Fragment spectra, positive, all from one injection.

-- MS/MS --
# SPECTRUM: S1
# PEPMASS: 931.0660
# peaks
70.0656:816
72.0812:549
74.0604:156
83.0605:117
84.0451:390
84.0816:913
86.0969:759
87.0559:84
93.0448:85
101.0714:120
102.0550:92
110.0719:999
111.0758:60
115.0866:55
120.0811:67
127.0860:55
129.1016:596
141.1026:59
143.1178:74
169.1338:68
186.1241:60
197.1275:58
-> Low-mass fragments fit 86.0969 C5H12N+, 84.0816 C5H10N+, 84.0451 C4H6NO+, 72.0812 C4H10N+, 70.0656 C4H8N+. Commonly read as 86.0969 (leucine or isoleucine immonium), 84.0816 (lysine or pipecolate immonium), 84.0451 (glutamate or glutamine fragment), though other structures fit. Formula: undetermined. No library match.

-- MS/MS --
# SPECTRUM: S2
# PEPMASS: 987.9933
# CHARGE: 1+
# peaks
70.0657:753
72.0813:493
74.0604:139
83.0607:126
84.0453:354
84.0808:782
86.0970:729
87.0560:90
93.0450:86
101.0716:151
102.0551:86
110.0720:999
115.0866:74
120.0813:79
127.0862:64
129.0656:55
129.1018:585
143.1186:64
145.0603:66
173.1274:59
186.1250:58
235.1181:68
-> Low-mass fragments fit 101.0716 C4H9N2O+, 86.0970 C5H12N+, 84.0808 C5H10N+, 72.0813 C4H10N+, 70.0657 C4H8N+. Commonly read as 86.0970 (leucine or isoleucine immonium), 84.0808 (lysine or pipecolate immonium), 70.0657 (proline immonium), though other structures fit. Formula: undetermined. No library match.

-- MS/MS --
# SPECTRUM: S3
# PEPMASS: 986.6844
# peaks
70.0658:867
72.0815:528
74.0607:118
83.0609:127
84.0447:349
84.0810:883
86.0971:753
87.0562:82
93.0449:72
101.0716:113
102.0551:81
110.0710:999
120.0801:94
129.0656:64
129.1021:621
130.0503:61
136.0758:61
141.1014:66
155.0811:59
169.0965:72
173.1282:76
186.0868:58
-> Low-mass fragments fit 110.0710 C5H8N3+, 86.0971 C5H12N+, 84.0810 C5H10N+, 72.0815 C4H10N+, 70.0658 C4H8N+. Commonly read as 110.0710 (histidine immonium), 86.0971 (leucine or isoleucine immonium), 84.0810 (lysine or pipecolate immonium), though other structures fit. Formula: undetermined. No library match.

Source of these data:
Study organism: Rattus norvegicus
Mass spectrometer: Thermo Q Exactive HF-X Orbitrap
Method: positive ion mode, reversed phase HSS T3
Run details: chromatography: Reversed phase; ACQUITY UPLC HSS T3 (100 x 2.1mm,1.8um); material: Rat H9C2 cell line
Dataset: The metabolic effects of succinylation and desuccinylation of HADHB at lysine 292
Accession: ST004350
